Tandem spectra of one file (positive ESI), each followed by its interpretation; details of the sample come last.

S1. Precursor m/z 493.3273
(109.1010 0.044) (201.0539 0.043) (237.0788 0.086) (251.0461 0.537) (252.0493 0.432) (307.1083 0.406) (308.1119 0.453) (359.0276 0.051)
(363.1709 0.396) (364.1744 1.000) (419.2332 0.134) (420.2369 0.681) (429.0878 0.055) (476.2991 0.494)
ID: Ion formula probably C28H47NO4P+. The selected precursor is its M+1 isotope peak. RT 0.5 min.

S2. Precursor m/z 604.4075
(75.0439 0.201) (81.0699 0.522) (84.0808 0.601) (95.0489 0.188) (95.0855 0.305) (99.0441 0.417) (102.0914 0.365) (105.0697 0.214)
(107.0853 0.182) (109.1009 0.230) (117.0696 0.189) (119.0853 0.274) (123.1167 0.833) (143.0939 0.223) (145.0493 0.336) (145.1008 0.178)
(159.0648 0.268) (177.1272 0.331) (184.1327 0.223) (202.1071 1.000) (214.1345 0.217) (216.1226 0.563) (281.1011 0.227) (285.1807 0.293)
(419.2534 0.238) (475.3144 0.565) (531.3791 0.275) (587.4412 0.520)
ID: Fragments with one fitting formula: 145.1008 C11H13+, 123.1167 C9H15+, 119.0853 C9H11+, 117.0696 C9H9+, 109.1009 C8H13+, 107.0853 C8H11+, 105.0697 C8H9+, 95.0855 C7H11+, 84.0808 C5H10N+, 81.0699 C6H9+, 75.0439 C3H7O2+. Commonly read as 84.0808 (lysine or pipecolate immonium), though other structures fit. Candidate ion formulas, none certain: C31H58NO10+ (score 0.23, explains 90%). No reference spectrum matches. RT 0.5 min.

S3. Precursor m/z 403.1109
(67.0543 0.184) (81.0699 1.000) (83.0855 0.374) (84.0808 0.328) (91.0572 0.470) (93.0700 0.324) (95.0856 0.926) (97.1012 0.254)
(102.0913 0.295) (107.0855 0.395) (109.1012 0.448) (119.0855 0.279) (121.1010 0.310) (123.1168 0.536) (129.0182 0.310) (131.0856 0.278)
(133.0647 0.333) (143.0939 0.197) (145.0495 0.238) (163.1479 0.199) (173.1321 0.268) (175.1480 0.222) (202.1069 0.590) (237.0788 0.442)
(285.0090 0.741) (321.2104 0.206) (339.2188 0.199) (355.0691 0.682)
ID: Fragments with one fitting formula: 173.1321 C13H17+, 163.1479 C12H19+, 131.0856 C10H11+, 123.1168 C9H15+, 121.1010 C9H13+, 119.0855 C9H11+, 109.1012 C8H13+, 107.0855 C8H11+, 97.1012 C7H13+, 95.0856 C7H11+, 93.0700 C7H9+, 84.0808 C5H10N+, 83.0855 C6H11+, 81.0699 C6H9+, 67.0543 C5H7+. Commonly read as 84.0808 (lysine or pipecolate immonium), though other structures fit. No formula scored well. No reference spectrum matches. RT 0.5 min.

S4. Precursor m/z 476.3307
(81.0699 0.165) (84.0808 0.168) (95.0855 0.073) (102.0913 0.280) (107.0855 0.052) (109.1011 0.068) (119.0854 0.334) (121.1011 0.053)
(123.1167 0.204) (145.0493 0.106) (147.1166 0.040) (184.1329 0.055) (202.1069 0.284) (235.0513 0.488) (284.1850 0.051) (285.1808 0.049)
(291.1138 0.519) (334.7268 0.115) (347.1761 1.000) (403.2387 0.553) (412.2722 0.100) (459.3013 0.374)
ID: Ion formula probably C28H47NO3P+. RT 0.5 min.
Peak assignments: 459.3013 C28H44O3P+ (NH3 lost); 403.2387 C24H36O3P+ (C4H11N lost); 347.1761 C20H28O3P+; 291.1138 C16H20O3P+; 235.0513 C12H12O3P+; 147.1166 C11H15+; 123.1167 C9H15+; 121.1011 C9H13+; 119.0854 C9H11+; 109.1011 C8H13+; 107.0855 C8H11+; 95.0855 C7H11+; 84.0808 C5H10N+; 81.0699 C6H9+

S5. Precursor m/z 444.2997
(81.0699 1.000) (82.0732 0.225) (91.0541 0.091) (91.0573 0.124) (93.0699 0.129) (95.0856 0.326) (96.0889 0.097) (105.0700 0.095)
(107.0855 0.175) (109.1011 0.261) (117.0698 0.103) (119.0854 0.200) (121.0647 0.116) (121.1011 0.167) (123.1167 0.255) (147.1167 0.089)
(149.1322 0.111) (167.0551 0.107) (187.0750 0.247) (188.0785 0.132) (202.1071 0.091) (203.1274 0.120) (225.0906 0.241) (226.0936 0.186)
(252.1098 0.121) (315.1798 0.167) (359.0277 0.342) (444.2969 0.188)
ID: Ion C31H39O2+, likely [M+H-H2O]+ of C31H40O3; structure open. The selected precursor is its M+1 isotope peak. RT 0.5 min.

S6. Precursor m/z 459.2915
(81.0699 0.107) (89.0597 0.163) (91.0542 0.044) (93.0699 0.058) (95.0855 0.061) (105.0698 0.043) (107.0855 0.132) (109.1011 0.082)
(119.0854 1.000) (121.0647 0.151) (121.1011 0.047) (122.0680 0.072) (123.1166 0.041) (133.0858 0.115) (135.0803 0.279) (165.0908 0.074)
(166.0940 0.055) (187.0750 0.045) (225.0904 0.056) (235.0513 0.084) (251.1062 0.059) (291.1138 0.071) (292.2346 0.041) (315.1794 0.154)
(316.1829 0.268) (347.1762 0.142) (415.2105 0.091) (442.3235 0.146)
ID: Fragments with one fitting formula: 119.0854 C9H11+, 109.1011 C8H13+, 107.0855 C8H11+, 95.0855 C7H11+, 93.0699 C7H9+, 89.0597 C4H9O2+, 81.0699 C6H9+. Commonly read as 89.0597 (polyethylene glycol unit), though other structures fit. Candidate ion formulas, none certain: C23H43N2O5S+ (score 0.28, explains 91%). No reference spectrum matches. RT 0.5 min.

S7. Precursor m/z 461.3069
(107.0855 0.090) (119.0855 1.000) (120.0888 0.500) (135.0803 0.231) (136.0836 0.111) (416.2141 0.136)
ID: Ion formula probably C31H41O3+. Another ion of the same compound would help confirm this. RT 0.5 min.
Peak assignments: 135.0803 C9H11O+; 119.0855 C9H11+; 107.0855 C8H11+

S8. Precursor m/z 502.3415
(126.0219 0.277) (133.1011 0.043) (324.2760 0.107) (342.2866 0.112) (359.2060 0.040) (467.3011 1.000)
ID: The ion is C26H49N2O5S+. The selected precursor is its M+1 isotope peak. RT 0.6 min.

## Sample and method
Instrument: Thermo Fusion
Run type: standard
Material: metabolite standards
Method: positive ion mode
Data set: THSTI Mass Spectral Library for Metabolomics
